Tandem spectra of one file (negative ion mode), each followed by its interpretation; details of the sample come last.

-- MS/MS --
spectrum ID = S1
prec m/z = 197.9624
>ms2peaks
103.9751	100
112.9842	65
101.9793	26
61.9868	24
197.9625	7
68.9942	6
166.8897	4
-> Reads as inorganic or metal-containing ion. Eluted at 26.3 min. Collision energy 21.5.

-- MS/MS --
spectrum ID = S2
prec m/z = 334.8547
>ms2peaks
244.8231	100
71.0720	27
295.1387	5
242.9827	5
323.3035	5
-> Reads as inorganic or metal-containing ion. This scan alone may not settle the call. Eluted at 26.3 min. Collision energy 21.5.

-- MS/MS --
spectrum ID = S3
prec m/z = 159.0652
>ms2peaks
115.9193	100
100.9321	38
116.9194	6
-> Reads as inorganic or metal-containing ion. The spectrum may be mixed. Eluted at 26.3 min. Collision energy 21.5.

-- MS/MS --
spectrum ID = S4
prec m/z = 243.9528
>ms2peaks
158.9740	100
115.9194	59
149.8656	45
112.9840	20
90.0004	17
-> Reads as inorganic or metal-containing ion. Eluted at 26.3 min. Collision energy 21.5.

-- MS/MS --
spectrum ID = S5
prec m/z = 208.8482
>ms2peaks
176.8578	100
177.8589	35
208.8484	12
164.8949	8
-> Reads as inorganic or metal-containing ion. Eluted at 26.3 min. Collision energy 21.5.

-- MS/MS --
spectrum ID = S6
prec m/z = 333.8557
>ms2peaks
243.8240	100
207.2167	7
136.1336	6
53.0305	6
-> Reads as inorganic or metal-containing ion. This scan alone may not settle the call. Eluted at 26.3 min. Collision energy 21.5.

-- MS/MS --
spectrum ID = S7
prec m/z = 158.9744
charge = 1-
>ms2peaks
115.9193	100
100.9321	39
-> Reads as inorganic or metal-containing ion. Eluted at 26.3 min. Collision energy 21.5.

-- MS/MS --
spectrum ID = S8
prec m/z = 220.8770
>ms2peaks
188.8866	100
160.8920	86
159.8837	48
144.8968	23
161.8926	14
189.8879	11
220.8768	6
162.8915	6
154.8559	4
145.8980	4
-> Reads as inorganic or metal-containing ion. Eluted at 26.3 min. Collision energy 21.5.

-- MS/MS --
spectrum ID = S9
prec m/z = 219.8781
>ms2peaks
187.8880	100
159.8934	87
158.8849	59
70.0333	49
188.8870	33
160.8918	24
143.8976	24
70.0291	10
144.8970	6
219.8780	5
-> Reads as inorganic or metal-containing ion. Eluted at 26.3 min. Collision energy 21.5.

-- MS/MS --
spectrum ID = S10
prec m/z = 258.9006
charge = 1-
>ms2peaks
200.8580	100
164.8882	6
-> Reads as inorganic or metal-containing ion. This scan alone may not settle the call. Eluted at 26.3 min. Collision energy 21.5.

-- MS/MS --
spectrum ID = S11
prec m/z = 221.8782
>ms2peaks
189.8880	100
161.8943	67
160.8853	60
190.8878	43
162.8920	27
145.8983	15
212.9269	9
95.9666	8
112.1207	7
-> Reads as inorganic or metal-containing ion. Eluted at 26.3 min. Collision energy 21.5.

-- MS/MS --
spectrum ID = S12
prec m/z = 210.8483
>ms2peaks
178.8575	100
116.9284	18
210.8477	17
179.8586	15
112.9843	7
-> Reads as inorganic or metal-containing ion. Eluted at 26.3 min. Collision energy 21.5.

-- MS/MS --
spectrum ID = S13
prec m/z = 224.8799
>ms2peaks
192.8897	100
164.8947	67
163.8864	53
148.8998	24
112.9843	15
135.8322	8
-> Reads as inorganic or metal-containing ion. Eluted at 26.3 min. Collision energy 21.5.

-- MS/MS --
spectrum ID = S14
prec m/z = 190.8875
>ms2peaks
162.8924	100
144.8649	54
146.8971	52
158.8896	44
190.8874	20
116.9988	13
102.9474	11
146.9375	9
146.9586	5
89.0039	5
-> Reads as inorganic or metal-containing ion. The spectrum may be mixed. Eluted at 26.3 min. Collision energy 21.5.

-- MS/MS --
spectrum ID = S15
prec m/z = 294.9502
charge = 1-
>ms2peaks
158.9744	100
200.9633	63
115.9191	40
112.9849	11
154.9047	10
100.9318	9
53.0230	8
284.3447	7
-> Reads as inorganic or metal-containing ion. Eluted at 26.3 min. Collision energy 21.5.

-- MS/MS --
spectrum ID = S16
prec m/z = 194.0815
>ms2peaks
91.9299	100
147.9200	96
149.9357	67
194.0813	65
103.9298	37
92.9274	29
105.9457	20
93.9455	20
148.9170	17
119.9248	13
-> Reads as inorganic or metal-containing ion. The spectrum may be mixed. Eluted at 26.3 min. Collision energy 21.5.

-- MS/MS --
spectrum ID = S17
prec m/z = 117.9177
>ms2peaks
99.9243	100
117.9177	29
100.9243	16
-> Reads as inorganic or metal-containing ion. This scan alone may not settle the call. The spectrum may be mixed. Eluted at 26.3 min. Collision energy 21.5.

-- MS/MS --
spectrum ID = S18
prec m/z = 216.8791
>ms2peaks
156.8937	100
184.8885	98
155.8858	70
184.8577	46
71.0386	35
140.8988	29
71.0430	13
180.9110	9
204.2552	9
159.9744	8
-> Reads as inorganic or metal-containing ion. Eluted at 26.3 min. Collision energy 21.5.

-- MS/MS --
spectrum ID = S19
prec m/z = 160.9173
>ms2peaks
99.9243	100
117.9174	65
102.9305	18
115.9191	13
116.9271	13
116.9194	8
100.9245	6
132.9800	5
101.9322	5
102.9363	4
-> Reads as inorganic or metal-containing ion. The spectrum may be mixed. Eluted at 26.3 min. Collision energy 21.5.

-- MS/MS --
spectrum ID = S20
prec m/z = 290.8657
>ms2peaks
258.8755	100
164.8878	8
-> Reads as inorganic or metal-containing ion. This scan alone may not settle the call. Eluted at 26.3 min. Collision energy 21.5.

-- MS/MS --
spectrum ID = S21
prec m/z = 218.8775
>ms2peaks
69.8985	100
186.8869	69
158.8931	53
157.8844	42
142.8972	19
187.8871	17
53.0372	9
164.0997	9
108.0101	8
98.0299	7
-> Reads as inorganic or metal-containing ion. Eluted at 26.3 min. Collision energy 21.5.

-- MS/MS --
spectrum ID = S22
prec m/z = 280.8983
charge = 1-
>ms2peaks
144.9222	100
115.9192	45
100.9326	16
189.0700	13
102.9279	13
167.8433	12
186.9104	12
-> Reads as inorganic or metal-containing ion. Eluted at 26.3 min. Collision energy 21.5.

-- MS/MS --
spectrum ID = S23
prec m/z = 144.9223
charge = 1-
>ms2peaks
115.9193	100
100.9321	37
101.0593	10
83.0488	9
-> Reads as inorganic or metal-containing ion. Eluted at 26.3 min. Collision energy 21.5.

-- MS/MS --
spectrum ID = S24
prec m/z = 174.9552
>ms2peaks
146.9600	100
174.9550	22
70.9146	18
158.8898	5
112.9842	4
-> Reads as inorganic or metal-containing ion. This scan alone may not settle the call. Eluted at 26.3 min. Collision energy 21.5.

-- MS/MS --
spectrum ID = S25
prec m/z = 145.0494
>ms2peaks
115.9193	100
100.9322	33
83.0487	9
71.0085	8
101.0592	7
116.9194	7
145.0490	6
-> Reads as inorganic or metal-containing ion. The spectrum may be mixed. Eluted at 26.3 min. Collision energy 21.5.

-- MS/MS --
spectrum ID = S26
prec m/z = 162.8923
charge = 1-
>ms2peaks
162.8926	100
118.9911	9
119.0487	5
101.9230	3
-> Reads as inorganic or metal-containing ion. This scan alone may not settle the call. Eluted at 26.3 min. Collision energy 21.5.

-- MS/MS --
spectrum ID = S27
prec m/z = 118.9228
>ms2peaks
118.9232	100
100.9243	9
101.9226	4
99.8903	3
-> Reads as inorganic or metal-containing ion. This scan alone may not settle the call. The spectrum may be mixed. Eluted at 26.3 min. Collision energy 21.5.

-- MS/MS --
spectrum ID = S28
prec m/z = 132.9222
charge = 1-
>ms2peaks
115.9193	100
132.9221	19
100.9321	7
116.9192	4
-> Reads as inorganic or metal-containing ion. This scan alone may not settle the call. Eluted at 26.3 min. Collision energy 21.5.

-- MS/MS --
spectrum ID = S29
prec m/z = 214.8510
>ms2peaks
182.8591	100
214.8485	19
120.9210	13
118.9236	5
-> Reads as inorganic or metal-containing ion. This scan alone may not settle the call. The spectrum may be mixed. Eluted at 26.3 min. Collision energy 21.5.

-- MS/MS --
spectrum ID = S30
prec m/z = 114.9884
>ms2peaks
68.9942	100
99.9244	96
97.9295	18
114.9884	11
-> Reads as inorganic or metal-containing ion. This scan alone may not settle the call. The spectrum may be mixed. Eluted at 26.4 min. Collision energy 21.5.

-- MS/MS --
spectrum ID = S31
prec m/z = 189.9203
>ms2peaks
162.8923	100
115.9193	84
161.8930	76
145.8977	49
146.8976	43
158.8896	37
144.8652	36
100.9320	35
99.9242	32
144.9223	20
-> Reads as inorganic or metal-containing ion. Eluted at 26.4 min. Collision energy 21.5.

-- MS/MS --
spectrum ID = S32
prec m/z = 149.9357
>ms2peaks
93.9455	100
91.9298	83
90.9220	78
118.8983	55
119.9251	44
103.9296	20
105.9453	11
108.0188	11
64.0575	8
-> Reads as inorganic or metal-containing ion. Eluted at 26.4 min. Collision energy 21.5.

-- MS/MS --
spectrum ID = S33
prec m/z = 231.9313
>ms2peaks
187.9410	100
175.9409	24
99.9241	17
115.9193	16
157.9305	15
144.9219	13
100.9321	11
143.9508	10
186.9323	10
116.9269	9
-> Reads as inorganic or metal-containing ion. Eluted at 26.4 min. Collision energy 21.5.

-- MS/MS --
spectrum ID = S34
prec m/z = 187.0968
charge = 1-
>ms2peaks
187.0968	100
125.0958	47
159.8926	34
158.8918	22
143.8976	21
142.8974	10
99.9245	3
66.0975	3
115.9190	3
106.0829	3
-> Reads as inorganic or metal-containing ion. This scan alone may not settle the call. Eluted at 26.4 min. Collision energy 21.5.

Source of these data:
Species: Solanum lycopersicum
Mass spectrometer: Thermo Q Exactive Plus Orbitrap
Method: C30 reversed phase, negative mode
Extract: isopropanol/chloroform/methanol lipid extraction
Material: roots
Strain: Moneymaker
Treatment: hypoxia (48 h waterlogging)
Title: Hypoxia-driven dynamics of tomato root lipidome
